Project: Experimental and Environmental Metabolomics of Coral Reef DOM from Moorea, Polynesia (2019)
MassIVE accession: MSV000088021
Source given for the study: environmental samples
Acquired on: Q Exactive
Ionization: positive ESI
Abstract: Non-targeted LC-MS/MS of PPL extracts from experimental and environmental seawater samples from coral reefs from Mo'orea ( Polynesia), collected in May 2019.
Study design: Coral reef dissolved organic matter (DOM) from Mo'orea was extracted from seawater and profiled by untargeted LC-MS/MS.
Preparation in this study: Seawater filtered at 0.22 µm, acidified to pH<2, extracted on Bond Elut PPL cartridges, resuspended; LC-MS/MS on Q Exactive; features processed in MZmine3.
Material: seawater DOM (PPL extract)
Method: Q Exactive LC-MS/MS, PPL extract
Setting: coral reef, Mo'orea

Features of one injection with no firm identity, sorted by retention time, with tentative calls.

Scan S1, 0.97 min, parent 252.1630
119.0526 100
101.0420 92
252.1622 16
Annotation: Tentative formulas, best first: C11H26NO3S+ 0.78. Under C11H26NO3S+: fragments: 119.0526 C5H11OS+, 101.0420 C5H9S+. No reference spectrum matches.

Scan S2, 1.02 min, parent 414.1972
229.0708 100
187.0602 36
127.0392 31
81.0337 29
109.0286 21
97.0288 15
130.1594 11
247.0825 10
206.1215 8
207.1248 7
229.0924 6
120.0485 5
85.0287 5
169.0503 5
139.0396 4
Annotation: Best ion formula, uncertain: C16H32NO11+. Confidence 0.55.
Assigned peaks: 81.0337 C5H5O+; 85.0287 C4H5O2+; 97.0288 C5H5O2+; 109.0286 C6H5O2+; 127.0392 C6H7O3+; 139.0396 C7H7O3+; 169.0503 C8H9O4+; 187.0602 C8H11O5+; 229.0924 C7H17O8+ (loss of C9H15NO3)
Ranked candidates for C16H28O11 [M+NH4]+: CCC(C)C(=O)OC1OC(COC2OCC(O)C(O)C2O)C(O)C(O)C1O, p=0.14; 1-(3-Methylbutanoyl)-6-apiosylglucose, CC(C)CC(=O)OC1OC(COC2OCC(O)(CO)C2O)C(O)C(O)C1O, p=0.03; not listed, p=0.83

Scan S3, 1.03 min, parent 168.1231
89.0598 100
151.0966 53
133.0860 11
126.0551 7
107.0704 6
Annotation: [M+NH4]+ of C6H14O4, probably Triethylene glycol, OCCOCCOCCO. Class: Organooxygen compounds. Confidence 0.81.
Assigned peaks: 89.0598 C4H9O2+ from *CCOCCO; 107.0704 C4H11O3+ from *OCCOCCO; 133.0860 C6H13O3+ (loss of H2O + NH3); 151.0966 C6H15O4+ (loss of NH3)
Ranked candidates for C6H14O4 [M+NH4]+: Triethylene glycol, OCCOCCOCCO, p=0.81; not listed, p=0.19

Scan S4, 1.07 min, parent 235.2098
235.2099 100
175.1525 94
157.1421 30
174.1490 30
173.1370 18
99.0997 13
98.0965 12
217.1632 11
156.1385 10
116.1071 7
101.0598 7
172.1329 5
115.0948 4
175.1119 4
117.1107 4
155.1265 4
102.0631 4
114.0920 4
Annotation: The ion is C12H28NO3+. The selected precursor is its M+1 isotope peak.

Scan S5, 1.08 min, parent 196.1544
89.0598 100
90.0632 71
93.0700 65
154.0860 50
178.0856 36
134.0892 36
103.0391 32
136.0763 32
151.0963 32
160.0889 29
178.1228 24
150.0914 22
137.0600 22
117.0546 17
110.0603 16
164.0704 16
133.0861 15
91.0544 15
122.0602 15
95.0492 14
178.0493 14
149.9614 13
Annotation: Best ion formula, uncertain: C8H22NO4+. A better scan would help confirm this.

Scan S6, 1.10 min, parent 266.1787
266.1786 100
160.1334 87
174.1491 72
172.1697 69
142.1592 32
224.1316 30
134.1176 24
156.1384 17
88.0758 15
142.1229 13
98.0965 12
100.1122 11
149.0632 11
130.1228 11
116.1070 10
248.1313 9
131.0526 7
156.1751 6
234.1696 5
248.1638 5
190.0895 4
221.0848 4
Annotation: Precursor loses C3H6 to 224.1316. Small ions: 174.1491 C9H20NO2+, 172.1697 C10H22NO+, 160.1334 C8H18NO2+, 156.1751 C10H22N+, 142.1592 C9H20N+, 134.1176 C6H16NO2+, 130.1228 C7H16NO+, 116.1070 C6H14NO+, 100.1122 C6H14N+, 88.0758 C4H10NO+. Tentative formulas, best first: C12H28NO3S+ 0.43. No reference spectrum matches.

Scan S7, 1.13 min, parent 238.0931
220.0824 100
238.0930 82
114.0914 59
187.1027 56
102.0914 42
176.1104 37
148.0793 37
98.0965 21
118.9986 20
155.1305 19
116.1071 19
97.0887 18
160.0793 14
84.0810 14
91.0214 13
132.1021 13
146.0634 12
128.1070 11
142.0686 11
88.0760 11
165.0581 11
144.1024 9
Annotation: Precursor loses H2O to 220.0824. Tentative formulas, best first: C9H20NO2S2+ 0.82. The first would be C9H19NO2S2 as [M+H]+. Under C9H20NO2S2+: peaks explained: 220.0824 C9H18NOS2+, 176.1104 C8H18NOS+, 160.0793 C7H14NOS+, 148.0793 C6H14NOS+, 146.0634 C6H12NOS+, 144.1024 C7H14NO2+, 142.0686 C7H12NS+, 132.1021 C6H14NO2+, 128.1070 C7H14NO+, 118.9986 C4H7S2+, 116.1071 C6H14NO+, 114.0914 C6H12NO+, 102.0914 C5H12NO+, 98.0965 C6H12N+, 91.0214 C3H7OS+, 88.0760 C4H10NO+, 84.0810 C5H10N+. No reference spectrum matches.

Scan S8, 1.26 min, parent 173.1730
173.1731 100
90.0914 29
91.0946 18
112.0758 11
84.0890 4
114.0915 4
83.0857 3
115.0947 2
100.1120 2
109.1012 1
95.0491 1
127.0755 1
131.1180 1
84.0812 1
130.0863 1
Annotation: Likely formula C10H21NO ([M+H]+, ion C10H22NO+). The selected precursor is its M+1 isotope peak. Confidence 0.91.

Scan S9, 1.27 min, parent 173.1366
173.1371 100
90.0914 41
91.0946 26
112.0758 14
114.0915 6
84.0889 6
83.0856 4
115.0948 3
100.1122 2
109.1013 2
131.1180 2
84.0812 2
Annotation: The ion is C9H18NO2+. The selected precursor is its M+1 isotope peak. Confidence 0.98.

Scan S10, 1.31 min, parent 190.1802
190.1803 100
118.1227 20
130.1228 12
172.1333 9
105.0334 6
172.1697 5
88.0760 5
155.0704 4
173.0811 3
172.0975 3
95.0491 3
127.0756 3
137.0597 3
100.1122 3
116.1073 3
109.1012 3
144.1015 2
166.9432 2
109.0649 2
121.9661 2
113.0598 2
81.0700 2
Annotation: Likely formula C10H23NO2 ([M+H]+, ion C10H24NO2+). Confidence 0.88.
Assigned peaks: 81.0700 C6H9+ (loss of C4H15NO2); 88.0760 C4H10NO+ (loss of C6H14O); 100.1122 C6H14N+ (loss of C4H10O2); 109.1012 C8H13+ (loss of C2H11NO2); 116.1073 C6H14NO+ (loss of C4H10O); 118.1227 C6H16NO+ (loss of C4H8O); 130.1228 C7H16NO+ (loss of C3H8O); 172.1697 C10H22NO+ (loss of H2O); 190.1803 precursor

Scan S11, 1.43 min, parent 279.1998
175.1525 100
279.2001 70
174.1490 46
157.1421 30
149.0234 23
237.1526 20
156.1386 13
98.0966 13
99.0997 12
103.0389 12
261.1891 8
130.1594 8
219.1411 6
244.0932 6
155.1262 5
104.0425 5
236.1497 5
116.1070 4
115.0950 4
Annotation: The ion is C13H28NO5+. The selected precursor is its M+1 isotope peak.

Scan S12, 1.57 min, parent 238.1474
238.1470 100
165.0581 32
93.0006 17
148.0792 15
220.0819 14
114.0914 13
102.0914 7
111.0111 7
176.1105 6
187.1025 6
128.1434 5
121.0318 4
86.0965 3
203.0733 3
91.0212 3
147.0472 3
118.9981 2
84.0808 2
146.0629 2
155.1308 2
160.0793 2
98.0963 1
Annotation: Tentative formulas, best first: C10H24NO3S+ 0.82. The first would be C10H23NO3S as [M+H]+. Under C10H24NO3S+: main product ions: 176.1105 C8H18NOS+, 165.0581 C6H13O3S+, 160.0793 C7H14NOS+, 148.0792 C6H14NOS+, 128.1434 C8H18N+, 121.0318 C4H9O2S+, 114.0914 C6H12NO+, 111.0111 C2H7O3S+, 102.0914 C5H12NO+, 98.0963 C6H12N+, 93.0006 C2H5O2S+, 91.0212 C3H7OS+, 86.0965 C5H12N+, 84.0808 C5H10N+. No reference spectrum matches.

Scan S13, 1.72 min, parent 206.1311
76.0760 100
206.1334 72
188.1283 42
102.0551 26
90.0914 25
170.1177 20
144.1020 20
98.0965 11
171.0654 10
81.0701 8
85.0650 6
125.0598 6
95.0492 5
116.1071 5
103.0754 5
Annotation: Small ions: 116.1071 C6H14NO+, 98.0965 C6H12N+, 90.0914 C4H12NO+, 85.0650 C5H9O+, 76.0760 C3H10NO+. Formula: undetermined. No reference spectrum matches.

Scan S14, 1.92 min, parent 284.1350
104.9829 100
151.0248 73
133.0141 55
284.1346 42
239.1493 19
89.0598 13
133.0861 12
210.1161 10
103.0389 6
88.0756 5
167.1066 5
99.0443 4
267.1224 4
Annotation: Small ions: 133.0861 C6H13O3+, 103.0389 C4H7O3+, 89.0598 C4H9O2+, 88.0756 C4H10NO+. Formula: undetermined. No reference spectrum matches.

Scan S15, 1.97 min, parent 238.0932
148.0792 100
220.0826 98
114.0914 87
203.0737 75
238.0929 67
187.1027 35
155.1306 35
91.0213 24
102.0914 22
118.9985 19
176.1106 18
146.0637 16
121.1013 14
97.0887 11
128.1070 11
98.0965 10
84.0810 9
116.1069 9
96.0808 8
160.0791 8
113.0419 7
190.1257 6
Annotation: Precursor loses H2O to 220.0826. Tentative formulas, best first: C9H20NO2S2+ 0.80. The first would be C9H19NO2S2 as [M+H]+. Under C9H20NO2S2+: peaks explained: 220.0826 C9H18NOS2+, 190.1257 C9H20NOS+, 176.1106 C8H18NOS+, 160.0791 C7H14NOS+, 148.0792 C6H14NOS+, 146.0637 C6H12NOS+, 128.1070 C7H14NO+, 121.1013 C9H13+, 118.9985 C4H7S2+, 116.1069 C6H14NO+, 114.0914 C6H12NO+, 113.0419 C6H9S+, 102.0914 C5H12NO+, 98.0965 C6H12N+, 96.0808 C6H10N+, 91.0213 C3H7OS+, 84.0810 C5H10N+. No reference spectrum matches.

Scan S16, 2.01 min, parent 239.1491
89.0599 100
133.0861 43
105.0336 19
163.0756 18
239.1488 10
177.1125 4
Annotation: [M+H]+ of C10H22O6, probably pentaethylene glycol, OCCOCCOCCOCCOCCO. Class: Organooxygen compounds. Confidence 0.81.
Assigned peaks: 89.0599 C4H9O2+ from *CCOCCO; 105.0336 C7H5O+ (loss of C3H18O5); 133.0861 C6H13O3+ from *CCOCCOCCO; 177.1125 C8H17O4+ from *CCOCCOCCOCCO; 239.1488 precursor
Ranked candidates for C10H22O6 [M+H]+: pentaethylene glycol, OCCOCCOCCOCCOCCO, p=0.81; not listed, p=0.19

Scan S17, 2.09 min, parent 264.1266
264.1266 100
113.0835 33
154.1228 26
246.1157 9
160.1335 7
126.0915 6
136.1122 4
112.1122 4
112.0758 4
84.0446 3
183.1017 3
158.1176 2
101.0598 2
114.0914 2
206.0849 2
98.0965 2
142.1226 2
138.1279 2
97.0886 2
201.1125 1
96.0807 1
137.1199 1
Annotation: The ion is C11H22NO4S+. Class: Fatty Acyls. A better scan would help confirm this. Confidence 0.94.
Assigned peaks: 84.0446 C4H6NO+ (loss of C7H16O3S); 96.0807 C6H10N+ (loss of C5H12O4S); 98.0965 C6H12N+ (loss of C5H10O4S); 101.0598 C5H9O2+ (loss of C6H13NO2S); 112.0758 C6H10NO+ (loss of C5H12O3S); 112.1122 C7H14N+ (loss of C4H8O4S); 114.0914 C6H12NO+ (loss of C5H10O3S); 126.0915 C7H12NO+ (loss of C4H10O3S); 136.1122 C9H14N+ (loss of C2H8O4S); 138.1279 C9H16N+ (loss of C2H6O4S); 142.1226 C8H16NO+ (loss of C3H6O3S); 154.1228 C9H16NO+ (loss of C2H6O3S); 158.1176 C8H16NO2+ (loss of C3H6O2S); 160.1335 C8H18NO2+ (loss of C3H4O2S); 183.1017 C10H15O3+ (loss of CH7NOS); 201.1125 C10H17O4+ (loss of CH5NS); 206.0849 C8H16NO3S+ (loss of C3H6O); 246.1157 C11H20NO3S+ (loss of H2O); 264.1266 precursor

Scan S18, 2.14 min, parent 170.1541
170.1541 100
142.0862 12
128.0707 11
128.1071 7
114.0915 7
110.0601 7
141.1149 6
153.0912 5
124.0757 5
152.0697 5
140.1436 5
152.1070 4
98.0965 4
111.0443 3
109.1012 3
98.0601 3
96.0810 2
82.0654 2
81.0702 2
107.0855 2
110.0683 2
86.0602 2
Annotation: Likely formula C10H19NO ([M+H]+, ion C10H20NO+).

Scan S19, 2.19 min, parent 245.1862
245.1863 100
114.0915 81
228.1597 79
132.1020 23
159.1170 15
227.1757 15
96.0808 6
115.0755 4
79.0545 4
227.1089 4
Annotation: [M+H]+ of C12H24N2O3, probably N-(6-aminohexanoyl)-6-aminohexanoic acid, NCCCCCC(=O)NCCCCCC(=O)O. Class: Fatty Acyls. Confidence 0.72.
Assigned peaks: 79.0545 C6H7+ (loss of C6H18N2O3); 96.0808 C6H10N+ (loss of C6H15NO3); 114.0915 C6H12NO+ from *C(=O)CCCCCN; 115.0755 C6H11O2+ from *CCCCCC(=O)O; 132.1020 C6H14NO2+ from *NCCCCCC(=O)O; 227.1757 C12H23N2O2+ (loss of H2O); 228.1597 C12H22NO3+ (loss of NH3); 245.1863 precursor
Ranked candidates for C12H24N2O3 [M+H]+: N-(6-aminohexanoyl)-6-aminohexanoic acid, NCCCCCC(=O)NCCCCCC(=O)O, p=0.72; not listed, p=0.28

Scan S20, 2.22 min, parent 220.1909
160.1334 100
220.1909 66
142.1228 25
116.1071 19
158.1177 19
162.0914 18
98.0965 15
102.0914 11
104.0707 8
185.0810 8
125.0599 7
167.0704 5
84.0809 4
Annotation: Likely formula C11H25NO3 ([M+H]+, ion C11H26NO3+). Confidence 0.87.
Assigned peaks: 84.0809 C5H10N+ (loss of C6H16O3); 98.0965 C6H12N+ (loss of C5H14O3); 102.0914 C5H12NO+ (loss of C6H14O2); 104.0707 C4H10NO2+ (loss of C7H16O); 116.1071 C6H14NO+ (loss of C5H12O2); 142.1228 C8H16NO+ (loss of C3H10O2); 158.1177 C8H16NO2+ (loss of C3H10O); 160.1334 C8H18NO2+ (loss of C3H8O); 220.1909 precursor

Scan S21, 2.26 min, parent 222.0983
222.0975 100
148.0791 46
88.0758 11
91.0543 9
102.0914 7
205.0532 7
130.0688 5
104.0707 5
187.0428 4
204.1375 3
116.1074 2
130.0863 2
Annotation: Best ion formula, uncertain: C9H20NOS2+. The call may need more than this one scan. Confidence 0.68.
Assigned peaks: 88.0758 C4H10NO+ (loss of C5H10S2); 91.0543 C7H7+ (loss of C2H13NOS2); 102.0914 C5H12NO+ (loss of C4H8S2); 116.1074 C6H14NO+ (loss of C3H6S2); 130.0688 C6H12NS+ (loss of C3H8OS); 148.0791 C6H14NOS+ (loss of C3H6S); 222.0975 precursor
Ranked candidates for C9H19NOS2 [M+H]+: CC(O)CN1CC(C)SSC(C)C1 (in silico), p=0.11; not listed, p=0.89

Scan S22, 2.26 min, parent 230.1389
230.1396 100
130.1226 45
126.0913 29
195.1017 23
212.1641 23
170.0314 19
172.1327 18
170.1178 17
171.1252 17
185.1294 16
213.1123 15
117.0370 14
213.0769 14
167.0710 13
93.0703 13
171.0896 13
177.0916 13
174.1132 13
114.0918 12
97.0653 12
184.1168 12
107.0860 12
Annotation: Likely formula C11H19NO4 ([M+H]+, ion C11H20NO4+). Confidence 0.71.
Assigned peaks: 93.0703 C7H9+ (loss of C4H11NO4); 97.0653 C6H9O+ (loss of C5H11NO3); 107.0860 C8H11+ (loss of C3H9NO4); 114.0918 C6H12NO+ (loss of C5H8O3); 126.0913 C7H12NO+ (loss of C4H8O3); 130.1226 C7H16NO+ (loss of C4H4O3); 167.0710 C9H11O3+ (loss of C2H9NO); 170.1178 C9H16NO2+ (loss of C2H4O2); 172.1327 C9H18NO2+ (loss of C2H2O2); 174.1132 C8H16NO3+ (loss of C3H4O); 177.0916 C11H13O2+ (loss of 2 H2O + NH3); 195.1017 C11H15O3+ (loss of H2O + NH3); 213.1123 C11H17O4+ (loss of NH3); 230.1396 precursor
